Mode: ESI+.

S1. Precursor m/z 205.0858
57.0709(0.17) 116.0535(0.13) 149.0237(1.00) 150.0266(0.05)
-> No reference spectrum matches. No confident formula. By mass alone: 57.0709 C4H9+. Retention time: 29.8 min.

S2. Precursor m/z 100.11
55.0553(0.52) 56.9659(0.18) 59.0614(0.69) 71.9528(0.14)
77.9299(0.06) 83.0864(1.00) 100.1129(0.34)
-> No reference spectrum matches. No confident formula. Retention time: 30.0 min.

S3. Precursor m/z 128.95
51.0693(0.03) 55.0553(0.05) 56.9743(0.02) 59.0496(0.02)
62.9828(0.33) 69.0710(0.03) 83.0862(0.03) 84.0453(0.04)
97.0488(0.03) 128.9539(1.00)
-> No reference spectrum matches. No confident formula. Retention time: 31.1 min.

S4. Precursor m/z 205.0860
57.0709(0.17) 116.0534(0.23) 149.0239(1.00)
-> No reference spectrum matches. No confident formula. By mass alone: 57.0709 C4H9+. Retention time: 32.5 min.

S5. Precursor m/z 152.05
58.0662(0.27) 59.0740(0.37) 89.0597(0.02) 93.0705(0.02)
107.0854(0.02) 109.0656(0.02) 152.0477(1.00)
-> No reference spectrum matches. No confident formula. By mass alone: 58.0662 C3H8N+. Retention time: 33.0 min.

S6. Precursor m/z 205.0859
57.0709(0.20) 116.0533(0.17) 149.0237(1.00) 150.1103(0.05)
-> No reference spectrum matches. No confident formula. By mass alone: 57.0709 C4H9+. Retention time: 35.6 min.

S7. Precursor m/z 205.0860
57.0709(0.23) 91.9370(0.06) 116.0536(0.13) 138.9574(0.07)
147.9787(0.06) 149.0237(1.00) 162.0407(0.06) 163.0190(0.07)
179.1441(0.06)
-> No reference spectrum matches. No confident formula. By mass alone: 57.0709 C4H9+. Retention time: 39.3 min.

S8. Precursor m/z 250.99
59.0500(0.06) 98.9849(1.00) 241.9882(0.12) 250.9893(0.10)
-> Likely inorganic or metal-containing ion. (p = 0.80). Retention time: 39.8 min.

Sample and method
Organism or sample type: Geodermatophilaceae_bacterium
MS platform: Q Exactive
Preparation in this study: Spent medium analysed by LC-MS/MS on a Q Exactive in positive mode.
Sample metadata: material: spent medium; method: Q Exactive, positive mode, LC-MS/MS; strain: URHB0062; treatment: bacterial isolate incubation in plant exudates
Dataset: Avena isolates exudates uptake
